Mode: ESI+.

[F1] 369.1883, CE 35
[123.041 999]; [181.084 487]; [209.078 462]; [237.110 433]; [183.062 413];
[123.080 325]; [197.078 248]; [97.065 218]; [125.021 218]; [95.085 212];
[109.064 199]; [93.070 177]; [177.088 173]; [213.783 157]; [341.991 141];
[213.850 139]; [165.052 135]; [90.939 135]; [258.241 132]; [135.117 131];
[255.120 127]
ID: Likely formula C17H30O7 ([M+Na]+, ion C17H30NaO7+). A better scan would help confirm this. tR 12.0 min.
Annotated peaks: 255.120: C11H20NaO5+ (C6H10O2 lost); 237.110: C11H18NaO4+ (C6H12O3 lost); 209.078: C9H14NaO4+ (C8H16O3 lost); 197.078: C8H14NaO4+ (C9H16O3 lost); 183.062: C7H12NaO4+ (C10H18O3 lost); 181.084: C8H14NaO3+ (C9H16O4 lost); 177.088: C9H14NaO2+ (C8H16O5 lost); 165.052: C7H10NaO3+; 135.117: C10H15+; 125.021: C4H6NaO3+; 123.080: C8H11O+; 123.041: C5H8NaO2+; 109.064: C7H9O+; 97.065: C6H9O+; 95.085: C7H11+; 93.070: C7H9+

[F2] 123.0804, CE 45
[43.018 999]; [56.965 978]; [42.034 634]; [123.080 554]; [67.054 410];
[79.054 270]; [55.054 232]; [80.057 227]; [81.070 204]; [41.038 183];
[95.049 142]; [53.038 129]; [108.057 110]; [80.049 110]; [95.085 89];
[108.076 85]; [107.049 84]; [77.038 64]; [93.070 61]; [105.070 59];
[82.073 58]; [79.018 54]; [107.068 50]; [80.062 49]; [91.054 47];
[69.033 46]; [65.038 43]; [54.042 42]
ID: Likely formula C8H10O ([M+H]+, ion C8H11O+). tR 12.0 min.
Annotated peaks: 123.080: precursor; 108.057: C7H8O+•; 107.049: C7H7O+ (CH4 lost); 105.070: C8H9+ (H2O lost); 95.085: C7H11+ (CO lost); 95.049: C6H7O+ (C2H4 lost); 93.070: C7H9+ (CH2O lost); 91.054: C7H7+ (CH4O lost); 81.070: C6H9+ (C2H2O lost); 79.054: C6H7+ (C2H4O lost); 79.018: C5H3O+ (C3H8 lost); 77.038: C6H5+ (C2H6O lost); 69.033: C4H5O+ (C4H6 lost); 67.054: C5H7+ (C3H4O lost); 65.038: C5H5+ (C3H6O lost); 55.054: C4H7+ (C4H4O lost); 53.038: C4H5+ (C4H6O lost); 43.018: C2H3O+ (C6H8 lost); 41.038: C3H5+ (C5H6O lost)

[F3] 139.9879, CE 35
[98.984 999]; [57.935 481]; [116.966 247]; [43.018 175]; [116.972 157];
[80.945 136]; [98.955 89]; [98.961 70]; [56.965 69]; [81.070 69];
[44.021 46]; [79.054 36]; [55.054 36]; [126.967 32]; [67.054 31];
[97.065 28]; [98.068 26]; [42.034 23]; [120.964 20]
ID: Likely inorganic or metal-containing ion. A better scan would help confirm this. tR 12.0 min.

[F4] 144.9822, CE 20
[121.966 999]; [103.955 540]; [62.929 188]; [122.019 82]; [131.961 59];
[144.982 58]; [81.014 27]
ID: Likely inorganic or metal-containing ion. tR 12.0 min.

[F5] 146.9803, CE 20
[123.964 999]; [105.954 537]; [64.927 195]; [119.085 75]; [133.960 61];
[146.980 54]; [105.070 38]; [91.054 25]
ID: Likely inorganic or metal-containing ion. tR 12.0 min.

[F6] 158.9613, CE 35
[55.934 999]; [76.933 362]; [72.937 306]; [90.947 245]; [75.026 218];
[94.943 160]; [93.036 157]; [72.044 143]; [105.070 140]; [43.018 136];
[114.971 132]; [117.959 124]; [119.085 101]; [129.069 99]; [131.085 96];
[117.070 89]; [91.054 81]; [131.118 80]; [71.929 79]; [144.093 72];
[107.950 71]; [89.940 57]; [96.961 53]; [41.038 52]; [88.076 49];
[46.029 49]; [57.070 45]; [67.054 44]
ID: Reads as iron adduct ion (FeC3H5NO3+). tR 12.0 min.

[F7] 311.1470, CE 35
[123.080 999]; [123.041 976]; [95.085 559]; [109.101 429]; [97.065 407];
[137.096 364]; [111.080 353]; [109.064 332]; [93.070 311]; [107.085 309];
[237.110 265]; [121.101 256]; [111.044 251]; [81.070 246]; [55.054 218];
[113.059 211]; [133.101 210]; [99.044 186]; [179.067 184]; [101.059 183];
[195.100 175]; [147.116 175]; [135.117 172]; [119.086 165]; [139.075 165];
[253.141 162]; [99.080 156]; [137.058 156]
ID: Best ion formula, uncertain: C14H24NaO6+. A better scan would help confirm this. tR 12.0 min.
Annotated peaks: 253.141: C12H22NaO4+ (C2H2O2 lost); 237.110: C11H18NaO4+ (C3H6O2 lost); 179.067: C8H12NaO3+ (C6H12O3 lost); 147.116: C11H15+ (C3H9NaO6 lost); 139.075: C8H11O2+ (C6H13NaO4 lost); 137.096: C9H13O+ (C5H11NaO5 lost); 137.058: C6H10NaO2+ (C8H14O4 lost); 135.117: C10H15+ (C4H9NaO6 lost); 133.101: C10H13+ (C4H11NaO6 lost); 123.080: C8H11O+ (C6H13NaO5 lost); 123.041: C5H8NaO2+ (C9H16O4 lost); 121.101: C9H13+ (C5H11NaO6 lost); 119.086: C9H11+ (C5H13NaO6 lost); 113.059: C6H9O2+ (C8H15NaO4 lost); 111.080: C7H11O+; 111.044: C6H7O2+; 109.101: C8H13+; 109.064: C7H9O+; 107.085: C8H11+; 101.059: C5H9O2+; 99.080: C6H11O+; 99.044: C5H7O2+; 97.065: C6H9O+; 95.085: C7H11+; 93.070: C7H9+; 81.070: C6H9+; 55.054: C4H7+

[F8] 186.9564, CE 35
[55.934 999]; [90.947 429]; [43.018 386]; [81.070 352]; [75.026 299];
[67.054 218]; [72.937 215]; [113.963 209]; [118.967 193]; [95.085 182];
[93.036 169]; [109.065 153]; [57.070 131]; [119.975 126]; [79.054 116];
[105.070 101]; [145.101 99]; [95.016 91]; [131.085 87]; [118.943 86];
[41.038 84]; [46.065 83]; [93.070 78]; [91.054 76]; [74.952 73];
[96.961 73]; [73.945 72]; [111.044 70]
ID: Reads as iron adduct ion (FeC4H5NO4+). tR 12.0 min.

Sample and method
Species: Homo sapiens
Mass spectrometer: Thermo Orbitrap Fusion Lumos Tribrid
Material: CAR-T cells
Health: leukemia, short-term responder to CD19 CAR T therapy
Method: reversed-phase positive mode
Treatment: untreated control
This injection: outcome: Short term responders
Project: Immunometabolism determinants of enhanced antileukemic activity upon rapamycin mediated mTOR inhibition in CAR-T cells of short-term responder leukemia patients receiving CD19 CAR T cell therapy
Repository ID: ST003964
